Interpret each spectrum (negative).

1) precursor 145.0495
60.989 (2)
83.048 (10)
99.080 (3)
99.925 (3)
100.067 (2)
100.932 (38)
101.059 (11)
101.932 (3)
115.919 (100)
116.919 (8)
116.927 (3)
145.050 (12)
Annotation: Likely inorganic or metal-containing ion. Estimated probability 0.80. The spectrum may be mixed. Retention time: 1812 s. Collision energy 21.5.

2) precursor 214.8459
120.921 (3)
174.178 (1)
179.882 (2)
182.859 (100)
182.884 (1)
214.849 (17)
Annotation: Likely inorganic or metal-containing ion. A better scan would help confirm this. Estimated probability 0.78. The spectrum may be mixed. Retention time: 1811 s. Collision energy 21.5.

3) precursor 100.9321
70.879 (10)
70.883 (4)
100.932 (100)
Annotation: Likely inorganic or metal-containing ion. A better scan would help confirm this. Estimated probability 0.78. Retention time: 1810 s. Collision energy 21.5.

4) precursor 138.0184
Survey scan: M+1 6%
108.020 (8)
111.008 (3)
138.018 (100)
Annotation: Likely inorganic or metal-containing ion. A better scan would help confirm this. Estimated probability 0.78. Retention time: 1811 s. Collision energy 21.5.

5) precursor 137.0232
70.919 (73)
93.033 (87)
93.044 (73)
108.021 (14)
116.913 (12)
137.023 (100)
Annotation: Likely inorganic or metal-containing ion. A better scan would help confirm this. Estimated probability 0.78. The spectrum may be mixed. Retention time: 1813 s. Collision energy 21.5.

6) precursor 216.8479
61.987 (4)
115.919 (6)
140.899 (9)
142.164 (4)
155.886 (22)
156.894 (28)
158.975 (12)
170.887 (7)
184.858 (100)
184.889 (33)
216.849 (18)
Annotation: Likely inorganic or metal-containing ion. Estimated probability 0.80. The spectrum may be mixed. Retention time: 1814 s. Collision energy 21.5.

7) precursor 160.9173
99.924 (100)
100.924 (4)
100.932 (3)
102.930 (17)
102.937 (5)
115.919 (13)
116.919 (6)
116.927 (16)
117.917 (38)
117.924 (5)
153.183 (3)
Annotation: Likely inorganic or metal-containing ion. Estimated probability 0.80. The spectrum may be mixed. Retention time: 1810 s. Collision energy 21.5.

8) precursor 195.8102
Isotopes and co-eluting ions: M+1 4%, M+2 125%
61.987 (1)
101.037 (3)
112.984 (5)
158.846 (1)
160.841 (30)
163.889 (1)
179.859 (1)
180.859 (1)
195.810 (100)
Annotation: Likely inorganic or metal-containing ion. Estimated probability 0.80. Retention time: 1810 s. Collision energy 21.5.

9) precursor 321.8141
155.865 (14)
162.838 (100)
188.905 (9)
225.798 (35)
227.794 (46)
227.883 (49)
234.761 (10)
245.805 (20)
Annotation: Likely inorganic or metal-containing ion. Estimated probability 0.80. Retention time: 1811 s. Collision energy 21.5.

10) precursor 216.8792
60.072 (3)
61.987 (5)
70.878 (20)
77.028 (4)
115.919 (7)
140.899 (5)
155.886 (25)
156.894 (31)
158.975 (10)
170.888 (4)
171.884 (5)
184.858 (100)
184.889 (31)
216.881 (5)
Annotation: Likely inorganic or metal-containing ion. Estimated probability 0.80. The spectrum may be mixed. Retention time: 1810 s. Collision energy 21.5.

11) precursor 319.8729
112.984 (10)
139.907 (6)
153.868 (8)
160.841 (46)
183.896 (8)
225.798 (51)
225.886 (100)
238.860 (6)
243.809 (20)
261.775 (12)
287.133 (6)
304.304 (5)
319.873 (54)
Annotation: Likely inorganic or metal-containing ion. Estimated probability 0.80. Retention time: 1813 s. Collision energy 21.5.

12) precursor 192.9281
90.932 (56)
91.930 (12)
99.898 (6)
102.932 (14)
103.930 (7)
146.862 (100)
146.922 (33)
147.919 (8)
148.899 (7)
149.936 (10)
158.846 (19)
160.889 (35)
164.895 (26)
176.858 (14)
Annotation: Likely inorganic or metal-containing ion. Estimated probability 0.80. The spectrum may be mixed. Retention time: 1813 s. Collision energy 21.5.

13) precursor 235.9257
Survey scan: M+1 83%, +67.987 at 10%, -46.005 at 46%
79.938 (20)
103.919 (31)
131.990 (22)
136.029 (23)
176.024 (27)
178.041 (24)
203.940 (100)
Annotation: Likely inorganic or metal-containing ion. A better scan would help confirm this. Estimated probability 0.78. Retention time: 1812 s. Collision energy 21.5.

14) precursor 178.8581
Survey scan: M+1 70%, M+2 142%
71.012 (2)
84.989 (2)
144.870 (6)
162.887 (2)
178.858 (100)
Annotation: Likely inorganic or metal-containing ion. Estimated probability 0.80. Retention time: 1813 s. Collision energy 21.5.

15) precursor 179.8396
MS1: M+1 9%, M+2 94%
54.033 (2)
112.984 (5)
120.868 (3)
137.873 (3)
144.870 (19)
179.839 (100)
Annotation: Likely inorganic or metal-containing ion. Estimated probability 0.65. Retention time: 1813 s. Collision energy 21.5.

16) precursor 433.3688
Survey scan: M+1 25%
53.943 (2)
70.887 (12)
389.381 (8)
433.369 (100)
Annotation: Ion formula probably C28H49O3-. Retention time: 1812 s. Collision energy 21.5.

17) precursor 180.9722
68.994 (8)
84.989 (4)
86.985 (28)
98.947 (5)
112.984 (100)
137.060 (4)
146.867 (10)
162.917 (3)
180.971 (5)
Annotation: Likely inorganic or metal-containing ion. Estimated probability 0.80. The spectrum may be mixed. Retention time: 1813 s. Collision energy 21.5.

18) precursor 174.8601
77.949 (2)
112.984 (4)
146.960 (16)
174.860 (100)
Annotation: Likely inorganic or metal-containing ion. A better scan would help confirm this. Estimated probability 0.78. Retention time: 1814 s. Collision energy 21.5.

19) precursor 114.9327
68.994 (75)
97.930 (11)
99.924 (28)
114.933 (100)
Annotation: Likely inorganic or metal-containing ion. A better scan would help confirm this. Estimated probability 0.78. The spectrum may be mixed. Retention time: 1812 s. Collision energy 21.5.

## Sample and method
Source: Solanum lycopersicum
Instrument: Thermo Q Exactive Plus Orbitrap
Sample: treatment: hypoxia (48 h waterlogging); material: roots; method: C30 reversed phase, negative mode; strain: Moneymaker; extract: isopropanol/chloroform/methanol lipid extraction; chromatography: Reversed phase; Thermo Accucore C30 (150 x 2.1mm,2.6um)
Dataset: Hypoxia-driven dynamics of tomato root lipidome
